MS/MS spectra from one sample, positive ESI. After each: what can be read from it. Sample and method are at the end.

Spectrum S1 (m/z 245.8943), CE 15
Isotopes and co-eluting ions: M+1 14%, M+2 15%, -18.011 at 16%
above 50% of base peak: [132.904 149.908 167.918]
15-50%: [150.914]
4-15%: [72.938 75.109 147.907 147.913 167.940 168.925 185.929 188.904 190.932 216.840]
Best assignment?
Reads as inorganic or metal-containing ion. Confidence 0.80. It comes off at 282 s.

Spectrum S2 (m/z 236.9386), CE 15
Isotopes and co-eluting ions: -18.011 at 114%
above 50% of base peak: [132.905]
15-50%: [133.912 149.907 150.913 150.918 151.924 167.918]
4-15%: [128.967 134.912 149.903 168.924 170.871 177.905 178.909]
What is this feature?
Reads as inorganic or metal-containing ion. Confidence 0.80. It comes off at 283 s.

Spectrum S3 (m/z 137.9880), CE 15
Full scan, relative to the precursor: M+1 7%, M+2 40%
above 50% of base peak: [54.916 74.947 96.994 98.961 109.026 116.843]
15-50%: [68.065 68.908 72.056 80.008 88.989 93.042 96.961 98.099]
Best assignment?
Reads as inorganic or metal-containing ion. A better scan would help confirm this. Confidence 0.78. It comes off at 285 s.

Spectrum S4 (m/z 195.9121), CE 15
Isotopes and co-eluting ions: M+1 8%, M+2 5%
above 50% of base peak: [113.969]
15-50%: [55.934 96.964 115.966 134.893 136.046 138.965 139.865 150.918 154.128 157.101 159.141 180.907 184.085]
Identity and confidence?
Reads as inorganic or metal-containing ion. A better scan would help confirm this. Confidence 0.78. It comes off at 286 s.

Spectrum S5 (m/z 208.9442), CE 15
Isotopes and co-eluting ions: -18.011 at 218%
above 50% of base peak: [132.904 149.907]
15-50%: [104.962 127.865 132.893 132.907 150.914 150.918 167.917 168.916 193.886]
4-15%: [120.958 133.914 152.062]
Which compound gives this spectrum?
Reads as inorganic or metal-containing ion. A better scan would help confirm this. Confidence 0.78. It comes off at 290 s.

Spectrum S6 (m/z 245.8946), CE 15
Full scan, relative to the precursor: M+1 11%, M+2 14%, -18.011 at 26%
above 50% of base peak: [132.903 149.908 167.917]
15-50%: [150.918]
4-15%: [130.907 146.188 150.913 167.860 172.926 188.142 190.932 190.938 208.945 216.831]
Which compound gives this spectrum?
Reads as inorganic or metal-containing ion. Confidence 0.80. It comes off at 291 s.

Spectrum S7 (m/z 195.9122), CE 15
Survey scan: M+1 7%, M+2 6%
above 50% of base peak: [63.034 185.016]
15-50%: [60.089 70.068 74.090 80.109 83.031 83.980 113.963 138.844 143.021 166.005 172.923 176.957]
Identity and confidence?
Reads as inorganic or metal-containing ion. A better scan would help confirm this. Confidence 0.78. It comes off at 292 s.

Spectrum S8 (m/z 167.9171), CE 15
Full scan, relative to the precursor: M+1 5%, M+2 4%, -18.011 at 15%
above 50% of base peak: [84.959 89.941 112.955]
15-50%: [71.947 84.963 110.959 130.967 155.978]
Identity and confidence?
Reads as inorganic or metal-containing ion. Confidence 0.80. It comes off at 295 s.

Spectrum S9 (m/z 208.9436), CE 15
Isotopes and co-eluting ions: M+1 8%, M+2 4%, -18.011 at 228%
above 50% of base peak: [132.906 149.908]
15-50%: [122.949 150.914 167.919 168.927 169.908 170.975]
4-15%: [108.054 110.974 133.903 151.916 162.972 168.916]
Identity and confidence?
Reads as inorganic or metal-containing ion. Confidence 0.80. It comes off at 298 s.

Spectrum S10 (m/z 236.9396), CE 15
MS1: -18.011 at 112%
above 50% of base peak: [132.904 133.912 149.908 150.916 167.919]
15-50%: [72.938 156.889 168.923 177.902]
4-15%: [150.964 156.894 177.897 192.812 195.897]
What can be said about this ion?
Reads as inorganic or metal-containing ion. Confidence 0.80. It comes off at 304 s.

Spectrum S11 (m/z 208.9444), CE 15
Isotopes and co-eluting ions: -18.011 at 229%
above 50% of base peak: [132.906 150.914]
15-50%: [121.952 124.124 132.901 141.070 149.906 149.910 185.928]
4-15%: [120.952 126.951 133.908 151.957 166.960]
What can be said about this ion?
Reads as inorganic or metal-containing ion. A better scan would help confirm this. Confidence 0.78. It comes off at 306 s.

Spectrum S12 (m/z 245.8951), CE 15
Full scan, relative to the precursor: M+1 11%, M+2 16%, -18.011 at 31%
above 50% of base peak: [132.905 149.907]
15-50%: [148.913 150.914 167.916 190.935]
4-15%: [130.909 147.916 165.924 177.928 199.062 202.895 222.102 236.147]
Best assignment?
Reads as inorganic or metal-containing ion. Confidence 0.80. It comes off at 307 s.

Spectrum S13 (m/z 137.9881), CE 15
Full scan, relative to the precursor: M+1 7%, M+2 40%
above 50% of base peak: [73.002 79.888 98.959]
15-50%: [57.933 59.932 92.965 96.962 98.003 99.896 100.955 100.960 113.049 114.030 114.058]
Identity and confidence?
Reads as inorganic or metal-containing ion. A better scan would help confirm this. Confidence 0.78. It comes off at 308 s.

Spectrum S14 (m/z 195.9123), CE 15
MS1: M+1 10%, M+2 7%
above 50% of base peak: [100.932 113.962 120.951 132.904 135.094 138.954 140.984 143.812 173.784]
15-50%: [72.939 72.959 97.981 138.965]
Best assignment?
Reads as inorganic or metal-containing ion. A better scan would help confirm this. Confidence 0.78. It comes off at 309 s.

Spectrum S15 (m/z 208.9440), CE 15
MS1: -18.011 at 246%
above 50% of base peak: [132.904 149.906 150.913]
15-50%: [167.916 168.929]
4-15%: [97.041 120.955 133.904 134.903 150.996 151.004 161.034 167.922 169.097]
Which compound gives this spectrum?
Reads as inorganic or metal-containing ion. Confidence 0.80. It comes off at 314 s.

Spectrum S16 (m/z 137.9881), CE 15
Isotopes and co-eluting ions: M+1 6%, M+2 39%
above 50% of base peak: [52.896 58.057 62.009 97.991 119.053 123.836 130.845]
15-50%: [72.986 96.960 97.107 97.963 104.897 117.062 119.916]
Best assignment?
Reads as inorganic or metal-containing ion. A better scan would help confirm this. Confidence 0.78. It comes off at 317 s.

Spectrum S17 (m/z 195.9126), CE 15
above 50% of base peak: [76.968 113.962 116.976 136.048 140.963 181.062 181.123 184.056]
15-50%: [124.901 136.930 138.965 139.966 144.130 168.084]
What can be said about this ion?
Reads as inorganic or metal-containing ion. A better scan would help confirm this. Confidence 0.78. It comes off at 317 s.

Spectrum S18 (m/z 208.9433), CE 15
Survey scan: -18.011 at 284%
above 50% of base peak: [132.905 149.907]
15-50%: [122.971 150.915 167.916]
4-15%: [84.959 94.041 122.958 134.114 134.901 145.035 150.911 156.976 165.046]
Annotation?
Reads as inorganic or metal-containing ion. Confidence 0.80. It comes off at 322 s.

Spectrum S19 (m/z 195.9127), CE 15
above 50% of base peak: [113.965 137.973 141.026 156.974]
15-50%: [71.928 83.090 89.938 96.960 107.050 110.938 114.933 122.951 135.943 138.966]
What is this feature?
Reads as inorganic or metal-containing ion. A better scan would help confirm this. Confidence 0.78. It comes off at 325 s.

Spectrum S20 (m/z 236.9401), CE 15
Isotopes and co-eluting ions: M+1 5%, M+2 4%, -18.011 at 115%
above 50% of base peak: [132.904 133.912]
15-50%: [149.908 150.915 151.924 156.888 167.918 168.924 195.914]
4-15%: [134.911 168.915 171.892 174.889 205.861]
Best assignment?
Reads as inorganic or metal-containing ion. A better scan would help confirm this. Confidence 0.78. It comes off at 332 s.

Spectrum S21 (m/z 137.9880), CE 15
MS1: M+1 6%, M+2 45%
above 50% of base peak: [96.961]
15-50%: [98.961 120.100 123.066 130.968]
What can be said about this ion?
Reads as inorganic or metal-containing ion. A better scan would help confirm this. Confidence 0.78. It comes off at 334 s.

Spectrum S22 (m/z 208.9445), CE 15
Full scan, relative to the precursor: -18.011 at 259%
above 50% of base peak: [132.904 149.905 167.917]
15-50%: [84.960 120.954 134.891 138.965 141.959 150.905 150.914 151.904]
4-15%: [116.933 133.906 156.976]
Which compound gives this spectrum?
Reads as inorganic or metal-containing ion. Confidence 0.80. It comes off at 338 s.

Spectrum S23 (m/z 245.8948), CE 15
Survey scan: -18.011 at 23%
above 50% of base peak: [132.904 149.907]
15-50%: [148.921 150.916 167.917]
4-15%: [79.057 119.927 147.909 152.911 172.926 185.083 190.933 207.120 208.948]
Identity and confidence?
Reads as inorganic or metal-containing ion. Confidence 0.80. It comes off at 339 s.

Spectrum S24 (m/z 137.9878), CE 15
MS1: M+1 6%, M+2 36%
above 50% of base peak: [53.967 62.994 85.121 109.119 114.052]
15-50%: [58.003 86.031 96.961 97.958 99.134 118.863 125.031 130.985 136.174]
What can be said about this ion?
Reads as inorganic or metal-containing ion. A better scan would help confirm this. Confidence 0.78. It comes off at 341 s.

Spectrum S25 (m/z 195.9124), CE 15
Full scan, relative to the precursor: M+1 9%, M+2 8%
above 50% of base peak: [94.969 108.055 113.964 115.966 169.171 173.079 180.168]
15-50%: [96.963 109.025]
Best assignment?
Reads as inorganic or metal-containing ion. A better scan would help confirm this. Confidence 0.78. It comes off at 342 s.

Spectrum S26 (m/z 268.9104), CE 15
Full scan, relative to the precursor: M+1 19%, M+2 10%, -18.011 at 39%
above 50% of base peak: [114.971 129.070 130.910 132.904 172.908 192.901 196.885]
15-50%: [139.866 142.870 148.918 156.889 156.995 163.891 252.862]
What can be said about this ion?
No confident formula. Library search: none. It comes off at 345 s.

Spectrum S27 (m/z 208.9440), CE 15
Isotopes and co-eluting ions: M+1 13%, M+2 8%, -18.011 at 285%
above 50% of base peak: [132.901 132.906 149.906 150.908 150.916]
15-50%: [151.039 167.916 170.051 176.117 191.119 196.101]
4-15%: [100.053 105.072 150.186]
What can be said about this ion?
Reads as inorganic or metal-containing ion. A better scan would help confirm this. Confidence 0.78. It comes off at 347 s.

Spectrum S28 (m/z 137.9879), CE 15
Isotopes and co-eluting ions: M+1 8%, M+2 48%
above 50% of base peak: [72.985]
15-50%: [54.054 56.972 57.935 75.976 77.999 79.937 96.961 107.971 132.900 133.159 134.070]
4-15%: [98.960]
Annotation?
Reads as inorganic or metal-containing ion. A better scan would help confirm this. Confidence 0.78. It comes off at 348 s.

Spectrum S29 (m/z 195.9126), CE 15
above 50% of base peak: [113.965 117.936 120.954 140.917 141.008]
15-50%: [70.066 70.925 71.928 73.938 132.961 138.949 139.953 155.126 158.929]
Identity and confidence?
Reads as inorganic or metal-containing ion. A better scan would help confirm this. Confidence 0.78. It comes off at 350 s.

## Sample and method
Mass spectrometer: Waters SYNAPT G2-S
